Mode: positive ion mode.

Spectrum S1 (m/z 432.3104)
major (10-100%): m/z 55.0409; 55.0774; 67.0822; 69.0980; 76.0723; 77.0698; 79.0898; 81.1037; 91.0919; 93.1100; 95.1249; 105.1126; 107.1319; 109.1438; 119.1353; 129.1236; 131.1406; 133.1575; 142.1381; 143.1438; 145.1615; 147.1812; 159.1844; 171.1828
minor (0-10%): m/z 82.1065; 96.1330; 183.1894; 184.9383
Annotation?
Tentative composition C26H42NO4+. This scan alone may not settle the call. Some main peaks are unassigned, so the spectrum may be mixed. Retention time: 2.0 min.

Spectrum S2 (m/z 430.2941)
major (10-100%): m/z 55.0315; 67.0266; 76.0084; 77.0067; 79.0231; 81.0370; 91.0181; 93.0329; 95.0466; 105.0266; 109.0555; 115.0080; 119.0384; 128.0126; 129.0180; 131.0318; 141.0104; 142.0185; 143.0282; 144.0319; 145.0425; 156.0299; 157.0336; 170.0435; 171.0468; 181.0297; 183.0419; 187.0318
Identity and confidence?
Tentative composition C26H40NO4+. This scan alone may not settle the call. Some main peaks are unassigned, so the spectrum may be mixed. Retention time: 1.7 min.

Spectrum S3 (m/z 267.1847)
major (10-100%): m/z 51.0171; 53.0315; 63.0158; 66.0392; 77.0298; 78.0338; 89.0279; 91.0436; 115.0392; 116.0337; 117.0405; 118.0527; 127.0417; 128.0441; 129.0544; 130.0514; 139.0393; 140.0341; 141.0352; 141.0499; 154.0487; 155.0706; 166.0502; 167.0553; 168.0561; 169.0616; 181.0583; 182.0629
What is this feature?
Ion formula C18H23N2+; adduct and structure open. This scan alone may not settle the call. Some main peaks are unassigned, so the spectrum may be mixed. Retention time: 1.8 min.

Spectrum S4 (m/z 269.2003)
major (10-100%): m/z 53.0369 [C4H5+]; 66.0458; 80.0496 [C5H6N+]; 81.0545; 93.0560; 107.0598 [C6H7N2+]; 108.0629; 166.0644; 167.0720
minor (0-10%): m/z 54.0408; 65.0374 [C5H5+]; 67.0479; 77.0374 [C6H5+ phenyl]; 79.0402; 90.0328 [C6H4N+]; 91.0519; 118.0504; 129.0685 [C10H9+]; 140.0523; 168.0710; 181.0708; 182.0806; 184.0961
What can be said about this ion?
[M+H]+ of C18H24N2, probably 6PPD, CC(C)CC(C)Nc1ccc(Nc2ccccc2)cc1. Class: Organonitrogen compounds. (p = 0.89). Retention time: 1.9 min.
Possible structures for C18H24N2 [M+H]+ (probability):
- 6PPD, CC(C)CC(C)Nc1ccc(Nc2ccccc2)cc1 (89%)
- 4-N-hexan-2-yl-1-N-phenylbenzene-1,4-diamine, CCCCC(C)Nc1ccc(Nc2ccccc2)cc1 (4%)
- other (7%)

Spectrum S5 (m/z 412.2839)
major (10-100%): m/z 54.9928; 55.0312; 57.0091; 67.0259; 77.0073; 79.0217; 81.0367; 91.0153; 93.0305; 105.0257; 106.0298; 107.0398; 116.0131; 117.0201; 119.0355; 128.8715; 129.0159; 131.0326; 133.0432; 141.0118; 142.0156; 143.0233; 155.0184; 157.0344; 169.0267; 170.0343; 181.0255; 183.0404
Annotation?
Tentative composition C26H38NO3+. Another ion of the same compound would help confirm this. Some main peaks are unassigned, so the spectrum may be mixed. Retention time: 1.7 min.

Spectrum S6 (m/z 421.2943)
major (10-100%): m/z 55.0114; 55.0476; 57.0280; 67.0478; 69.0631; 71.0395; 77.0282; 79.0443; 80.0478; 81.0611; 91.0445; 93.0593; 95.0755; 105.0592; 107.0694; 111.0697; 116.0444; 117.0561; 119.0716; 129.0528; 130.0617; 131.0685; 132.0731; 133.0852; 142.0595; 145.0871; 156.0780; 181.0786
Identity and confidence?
Ion formula C25H41O5+; adduct and structure open. This scan alone may not settle the call. Some main peaks are unassigned, so the spectrum may be mixed. Retention time: 2.0 min.

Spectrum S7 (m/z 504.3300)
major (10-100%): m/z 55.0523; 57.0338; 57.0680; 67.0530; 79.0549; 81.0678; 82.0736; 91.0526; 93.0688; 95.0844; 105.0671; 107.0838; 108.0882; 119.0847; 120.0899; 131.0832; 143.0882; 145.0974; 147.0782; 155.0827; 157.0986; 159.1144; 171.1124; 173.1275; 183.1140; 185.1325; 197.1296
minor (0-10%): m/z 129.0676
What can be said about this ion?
Tentative composition C29H46NO6+. Some main peaks are unassigned, so the spectrum may be mixed. Retention time: 1.8 min.

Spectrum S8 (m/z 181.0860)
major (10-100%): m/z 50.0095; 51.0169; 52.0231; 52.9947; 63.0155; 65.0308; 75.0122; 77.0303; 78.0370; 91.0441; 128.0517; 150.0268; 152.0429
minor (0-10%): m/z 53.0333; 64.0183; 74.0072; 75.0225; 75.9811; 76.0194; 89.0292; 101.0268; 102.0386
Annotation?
Tentative composition C10H13O3+. Some main peaks are unassigned, so the spectrum may be mixed. Retention time: 1.6 min.

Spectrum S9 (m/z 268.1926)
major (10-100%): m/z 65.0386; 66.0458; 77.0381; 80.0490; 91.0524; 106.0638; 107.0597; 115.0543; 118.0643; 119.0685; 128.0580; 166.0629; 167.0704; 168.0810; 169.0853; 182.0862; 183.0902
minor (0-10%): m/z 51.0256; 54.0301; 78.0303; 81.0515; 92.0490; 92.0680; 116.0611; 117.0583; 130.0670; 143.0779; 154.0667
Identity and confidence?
Small ions: 65.0386 C5H5+. Retention time: 1.9 min.

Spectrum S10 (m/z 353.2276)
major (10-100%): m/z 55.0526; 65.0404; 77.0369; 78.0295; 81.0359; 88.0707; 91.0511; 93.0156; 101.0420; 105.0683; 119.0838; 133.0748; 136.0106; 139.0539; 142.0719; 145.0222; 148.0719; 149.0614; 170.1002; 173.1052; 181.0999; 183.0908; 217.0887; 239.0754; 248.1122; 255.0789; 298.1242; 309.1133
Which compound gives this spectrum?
Tentative composition C20H33O5+. This scan alone may not settle the call. Some main peaks are unassigned, so the spectrum may be mixed. Retention time: 1.8 min.

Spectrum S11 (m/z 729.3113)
major (10-100%): m/z 55.0540 [C4H7+]; 109.0250; 253.0850; 464.2099; 478.2340; 523.2297; 524.2289; 536.2318; 537.2484; 538.2465; 552.2552; 581.2379; 582.2397; 595.2482; 596.2578; 597.2617; 598.2683; 611.2755; 655.2667 [C31H39N6O10+]; 656.2751 [C33H42N3O11+]; 657.2765; 670.2938; 670.3387; 671.2902 [C33H43N4O11+]; 672.3066; 729.3088 [precursor]
minor (0-10%): m/z 465.2213; 539.2595
What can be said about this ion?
Ion C34H45N6O12+, likely [M+H]+ of C34H44N6O12; structure open. This scan alone may not settle the call. (p = 0.72). Retention time: 1.7 min.
Possible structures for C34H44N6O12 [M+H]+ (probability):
- Cc1c2oc3c(C)ccc(C(=O)NC(C(=O)NC(C(=O)O)C(C)C)C(C)O)c3nc-2c(C(=O)NC(C(=O)NC(C(=O)O)C(C)C)C(C)O)c(N)c1=O (35%)
- other (65%)

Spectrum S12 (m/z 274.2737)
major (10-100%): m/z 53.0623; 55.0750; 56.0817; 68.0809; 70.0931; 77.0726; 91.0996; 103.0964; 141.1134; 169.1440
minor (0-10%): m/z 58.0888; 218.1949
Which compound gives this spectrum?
Tentative composition C16H36NO2+. This scan alone may not settle the call. Some main peaks are unassigned, so the spectrum may be mixed. Retention time: 2.0 min.

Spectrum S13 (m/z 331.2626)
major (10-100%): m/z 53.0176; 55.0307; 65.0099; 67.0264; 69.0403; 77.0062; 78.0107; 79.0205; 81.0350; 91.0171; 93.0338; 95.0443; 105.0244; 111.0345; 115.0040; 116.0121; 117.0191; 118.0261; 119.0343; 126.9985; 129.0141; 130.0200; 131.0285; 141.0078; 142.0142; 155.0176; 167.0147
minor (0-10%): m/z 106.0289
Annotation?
Ion formula C22H35O2+; adduct and structure open. This scan alone may not settle the call. Some main peaks are unassigned, so the spectrum may be mixed. Retention time: 2.1 min.

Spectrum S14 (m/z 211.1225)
major (10-100%): m/z 51.0230 [C4H3+]; 63.0224 [C5H3+]; 64.0302; 65.0336; 65.0404; 66.0414; 77.0365; 89.0374 [C7H5+]; 91.0538 [C7H7+]; 101.0377 [C8H5+]; 103.0541 [C8H7+]; 113.0328; 115.0535 [C9H7+]; 118.0645 [C8H8N+]; 128.0526; 139.0534 [C11H7+]; 140.0504 [C10H6N+]; 141.0471; 166.0611; 167.0710; 168.0775
minor (0-10%): m/z 53.0371 [C4H5+]; 73.0097; 75.0224; 92.0556; 119.0585 [C7H7N2+]; 127.0471; 132.0642
What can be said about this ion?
Ion C14H15N2+, likely [M+H]+ of C14H14N2; structure open. (p = 0.86). Retention time: 1.8 min.
Possible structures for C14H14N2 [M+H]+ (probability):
- N,N-diphenylaziridin-1-amine, c1ccc(N(c2ccccc2)N2CC2)cc1 (7%)
- 2-ethenyl-1,1-diphenylhydrazine, C=CNN(c1ccccc1)c1ccccc1 (5%)
- other (88%)

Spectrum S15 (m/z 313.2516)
major (10-100%): m/z 55.0548 [C4H7+]; 65.0378 [C5H5+]; 67.0534 [C5H7+]; 68.0582; 77.0381 [C6H5+]; 78.0424; 79.0531 [C6H7+]; 81.0673; 91.0533 [C7H7+]; 92.0568; 93.0664; 103.0539 [C8H7+]; 105.0701 [C8H9+]; 115.0519; 116.0592; 117.0688 [C9H9+]; 127.0504; 128.0618; 129.0689 [C10H9+]; 141.0700 [C11H9+]; 143.0861 [C11H11+]; 144.0930; 155.0880; 157.0982; 181.1069; 183.1119
minor (0-10%): m/z 107.0838 [C8H11+]; 153.0684 [C12H9+]
Annotation?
Ion C22H33O+, likely [M+H]+ of C22H32O; structure open. (p = 0.84). Retention time: 1.8 min.

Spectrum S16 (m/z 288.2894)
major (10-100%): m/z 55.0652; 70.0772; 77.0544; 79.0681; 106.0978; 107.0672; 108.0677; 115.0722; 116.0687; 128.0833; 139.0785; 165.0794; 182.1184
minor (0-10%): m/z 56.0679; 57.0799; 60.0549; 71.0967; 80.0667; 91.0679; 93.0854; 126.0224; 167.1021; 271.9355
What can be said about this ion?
Ion formula C17H38NO2+; adduct and structure open. This scan alone may not settle the call. Some main peaks are unassigned, so the spectrum may be mixed. Retention time: 2.1 min.

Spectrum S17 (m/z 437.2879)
major (10-100%): m/z 55.0193 [C3H3O+]; 55.0534 [C4H7+]; 57.0331 [C3H5O+]; 67.0547 [C5H7+]; 69.0328 [C4H5O+]; 73.0269 [C3H5O2+]; 77.0368 [C6H5+]; 79.0554 [C6H7+]; 81.0705 [C6H9+]; 91.0530 [C7H7+]; 93.0678; 95.0869; 105.0680 [C8H9+]; 107.0838 [C8H11+]; 111.0791 [C7H11O+]; 119.0853 [C9H11+]; 128.0637; 129.0666; 131.0863 [C10H11+]; 141.0683 [C11H9+]; 145.0976; 155.0859 [C12H11+]; 157.0998 [C12H13+]; 159.1168 [C12H15+]; 165.0672; 171.1134; 180.0881; 181.0956
Annotation?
Ion C25H41O6+, likely [M+H]+ of C25H40O6; structure open. (p = 0.85). Retention time: 1.7 min.
Possible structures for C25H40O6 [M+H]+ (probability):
- Simvastatin acid, CCC(C)(C)C(=O)OC1CC(C)C=C2C=CC(C)C(CCC(O)CC(O)CC(=O)O)C21 (16%)
- Oriediterpenoside, CC1CC23CCC4C(C)(C)C(OC5OCC(O)C(O)C5O)CCC4(C)C2CC(=O)C1C3 (7%)
- other (77%)

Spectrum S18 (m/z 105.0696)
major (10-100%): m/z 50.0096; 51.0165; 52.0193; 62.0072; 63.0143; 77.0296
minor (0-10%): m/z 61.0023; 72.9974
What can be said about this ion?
Ion formula C8H9+; adduct and structure open. Some main peaks are unassigned, so the spectrum may be mixed. Retention time: 2.0 min.

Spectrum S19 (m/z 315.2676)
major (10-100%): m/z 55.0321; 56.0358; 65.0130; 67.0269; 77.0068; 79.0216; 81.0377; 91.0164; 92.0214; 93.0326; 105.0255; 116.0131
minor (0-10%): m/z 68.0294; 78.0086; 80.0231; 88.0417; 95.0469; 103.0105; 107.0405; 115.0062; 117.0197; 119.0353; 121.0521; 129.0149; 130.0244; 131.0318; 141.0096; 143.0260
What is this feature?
Tentative composition C22H35O+. This scan alone may not settle the call. Some main peaks are unassigned, so the spectrum may be mixed. Retention time: 2.2 min.

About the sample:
Species: Antarctic bacteria
MS platform: Agilent QTOF
Preparation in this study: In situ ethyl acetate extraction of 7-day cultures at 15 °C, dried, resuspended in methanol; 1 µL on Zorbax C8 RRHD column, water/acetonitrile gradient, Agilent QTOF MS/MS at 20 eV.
Medium: CGA
Data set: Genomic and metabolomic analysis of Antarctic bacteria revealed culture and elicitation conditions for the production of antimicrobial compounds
